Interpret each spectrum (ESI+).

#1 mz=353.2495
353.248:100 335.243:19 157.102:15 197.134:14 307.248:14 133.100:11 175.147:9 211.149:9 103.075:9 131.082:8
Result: Low-mass fragments fit 157.102 C12H13+. Eluted at 221 s.

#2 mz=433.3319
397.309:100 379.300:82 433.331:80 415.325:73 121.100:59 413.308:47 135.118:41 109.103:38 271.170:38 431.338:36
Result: Ion formula C27H45O4+; adduct and structure open. Eluted at 227 s.

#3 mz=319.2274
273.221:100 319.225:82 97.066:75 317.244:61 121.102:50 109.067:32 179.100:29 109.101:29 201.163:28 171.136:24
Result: C20H31O3+; most likely C20H30O3 as [M+H]+. No structure assigned. Eluted at 234 s.

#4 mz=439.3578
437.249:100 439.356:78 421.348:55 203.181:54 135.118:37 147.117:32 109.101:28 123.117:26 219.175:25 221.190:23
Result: Ion formula C30H47O2+; adduct and structure open. Class: Prenol lipids. Eluted at 259 s.
Assigned peaks: m/z 109.101 C8H13+; m/z 123.117 C9H15+; m/z 135.118 C10H15+; m/z 147.117 C11H15+; m/z 219.175 C15H23O+; m/z 221.190 C15H25O+; m/z 421.348 C30H45O+; m/z 439.356 C30H47O2+ precursor

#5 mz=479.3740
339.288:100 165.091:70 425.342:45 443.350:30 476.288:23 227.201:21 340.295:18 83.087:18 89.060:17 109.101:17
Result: [M+H]+ of C29H50O5; a weak lead is Cc1c(C)c2c(c(C)c1O)CCC(C)(CCCC(C)CCCC(C)(O)CCC(O)C(C)(C)O)O2 or something close to it. Class: Prenol lipids. Eluted at 267 s.
Structure candidates for C29H50O5 [M+H]+, most likely first: Cc1c(C)c2c(c(C)c1O)CCC(C)(CCCC(C)CCCC(C)(O)CCC(O)C(C)(C)O)O2 (0.31); Cc1c(C)c2c(c(C)c1O)CCC(C)(CCCC(CO)CCCC(CO)CCCC(C)CO)O2 (0.08); CCC(O)C(O)CCC(C)(O)CCCC(C)CCCC1(C)CCc2c(C)c(O)c(C)c(C)c2O1 (0.04); not listed (0.57)
Assigned peaks: m/z 109.101 C8H13+; m/z 165.091 C10H13O2+; m/z 227.201 C14H27O2+; m/z 339.288 C21H39O3+; m/z 425.342 C29H45O2+

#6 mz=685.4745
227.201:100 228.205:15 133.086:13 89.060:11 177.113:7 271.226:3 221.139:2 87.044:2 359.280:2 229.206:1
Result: Likely CCCCCCCCCCCC(=O)OCCOCCOCCOCCOCCOCCOCCOCCOCCOCCOCCO or a close isomer (C34H68O13, [M+H]+). Class: Fatty Acyls. Eluted at 274 s.
Structure candidates for C34H68O13 [M+H]+, most likely first: CCCCCCCCCCCC(=O)OCCOCCOCCOCCOCCOCCOCCOCCOCCOCCOCCO (0.74); not listed (0.26)
Assigned peaks: m/z 89.060 C4H9O2+; m/z 133.086 C6H13O3+; m/z 177.113 C8H17O4+; m/z 227.201 C14H27O2+

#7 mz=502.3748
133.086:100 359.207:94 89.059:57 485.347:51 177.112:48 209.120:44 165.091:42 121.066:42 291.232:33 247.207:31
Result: Tentative composition C27H52NO7+. Eluted at 290 s.
Assigned peaks: m/z 165.091 C10H13O2+; m/z 209.120 C15H15N+•; m/z 359.207 C18H31O7+; m/z 485.347 C27H49O7+

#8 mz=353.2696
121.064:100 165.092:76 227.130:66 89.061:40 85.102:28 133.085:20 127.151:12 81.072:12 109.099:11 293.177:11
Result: Tentative composition C21H37O4+. This scan alone may not settle the call. Eluted at 299 s.
Assigned peaks: m/z 121.064 C8H9O+; m/z 165.092 C10H13O2+

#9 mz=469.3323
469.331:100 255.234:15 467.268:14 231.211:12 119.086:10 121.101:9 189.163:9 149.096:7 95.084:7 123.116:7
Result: Ion formula C30H45O4+; adduct and structure open. Eluted at 300 s.

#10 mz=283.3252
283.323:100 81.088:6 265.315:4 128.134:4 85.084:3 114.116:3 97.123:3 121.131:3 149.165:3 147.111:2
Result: Precursor loses H2O to 265.315. Eluted at 369 s.

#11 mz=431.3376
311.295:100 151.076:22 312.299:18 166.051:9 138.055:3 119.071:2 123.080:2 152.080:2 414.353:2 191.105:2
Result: [M+H]+ of C24H46O6; a weak lead is Sorbitan stearate, CCCCCCCCCCCCCCCCCC(=O)OCC(O)C1OCC(O)C1O or something close to it. Eluted at 412 s.
Structure candidates for C24H46O6 [M+H]+, most likely first: Sorbitan stearate, CCCCCCCCCCCCCCCCCC(=O)OCC(O)C1OCC(O)C1O (0.64); not listed (0.36)
Assigned peaks: m/z 151.076 C9H11O2+; m/z 311.295 C20H39O2+

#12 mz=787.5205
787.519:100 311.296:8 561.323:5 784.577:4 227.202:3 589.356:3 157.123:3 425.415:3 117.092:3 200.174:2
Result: Low-mass fragments fit 157.123 C9H17O2+, 117.092 C6H13O2+. Eluted at 417 s.

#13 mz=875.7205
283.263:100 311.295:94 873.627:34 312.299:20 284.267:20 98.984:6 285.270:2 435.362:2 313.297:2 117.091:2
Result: [M+H]+ of C50H98O11; a weak lead is CCCCCCCCCCCCCCCCCC(=O)OCCOCCOCCOCCOCCOCCOCCOCCOC(=O)CCCCCCCCCCCCCCC or something close to it. Eluted at 483 s.
Structure candidates for C50H98O11 [M+H]+, most likely first: CCCCCCCCCCCCCCCCCC(=O)OCCOCCOCCOCCOCCOCCOCCOCCOC(=O)CCCCCCCCCCCCCCC (0.39); not listed (0.61)
Assigned peaks: m/z 283.263 C18H35O2+; m/z 311.295 C20H39O2+

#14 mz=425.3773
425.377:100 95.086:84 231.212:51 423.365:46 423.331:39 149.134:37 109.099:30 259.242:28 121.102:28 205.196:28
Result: Ion formula C30H49O+; adduct and structure open. This scan alone may not settle the call. Eluted at 485 s.

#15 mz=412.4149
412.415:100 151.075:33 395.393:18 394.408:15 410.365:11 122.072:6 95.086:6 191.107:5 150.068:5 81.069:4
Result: Tentative composition C26H54NO2+. Eluted at 504 s.

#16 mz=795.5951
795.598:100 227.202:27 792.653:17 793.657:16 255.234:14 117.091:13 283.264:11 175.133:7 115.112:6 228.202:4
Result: Low-mass fragments fit 117.091 C6H13O2+, 115.112 C7H15O+. Eluted at 528 s.

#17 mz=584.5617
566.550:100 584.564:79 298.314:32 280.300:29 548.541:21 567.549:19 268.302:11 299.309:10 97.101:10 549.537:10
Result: A weak lead: Cer 36:0;O3, C36H73NO4, [M+H]+. This scan alone may not settle the call. Eluted at 535 s.
Assigned peaks: m/z 97.101 C7H13+; m/z 280.300 C19H38N+; m/z 548.541 C36H70NO2+; m/z 566.550 C36H72NO3+; m/z 584.564 C36H74NO4+ precursor

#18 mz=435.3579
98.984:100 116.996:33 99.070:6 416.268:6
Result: Tentative composition C24H52O4P+. This scan alone may not settle the call. Eluted at 558 s.
Structure candidates for C24H51O4P [M+H]+, most likely first: Tris(2-ethylhexyl)phosphate, CCCCC(CC)COP(=O)(OCC(CC)CCCC)OCC(CC)CCCC (0.30); trioctyl phosphate, CCCCCCCCOP(=O)(OCCCCCCCC)OCCCCCCCC (0.09); tris(6-methylheptan-2-yl) phosphate, CC(C)CCCC(C)OP(=O)(OC(C)CCCC(C)C)OC(C)CCCC(C)C (0.04); trioctan-4-yl phosphate, CCCCC(CCC)OP(=O)(OC(CCC)CCCC)OC(CCC)CCCC (0.03); tris(5-methylheptyl) phosphate, CCC(C)CCCCOP(=O)(OCCCCC(C)CC)OCCCCC(C)CC (0.03); not listed (0.51)
Assigned peaks: m/z 98.984 H4O4P+

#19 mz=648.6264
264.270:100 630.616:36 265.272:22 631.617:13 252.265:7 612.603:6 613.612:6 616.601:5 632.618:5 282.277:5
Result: A weak lead: Cer 42:2;O2, C42H81NO3, [M+H]+. This scan alone may not settle the call. Eluted at 597 s.
Assigned peaks: m/z 264.270 C18H34N+

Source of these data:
Organism or sample type: Homo sapiens
Mass spectrometer: maXis
Study design: Fecal swab extracts from American Gut participants were profiled by untargeted LC-MS/MS. The design compares people who eat more than 30 types of plants per week with those who eat fewer than 10.
Material: feces (swab extract)
Extract: 90% ethanol-water
Data set: AMG Veg 500 09222016
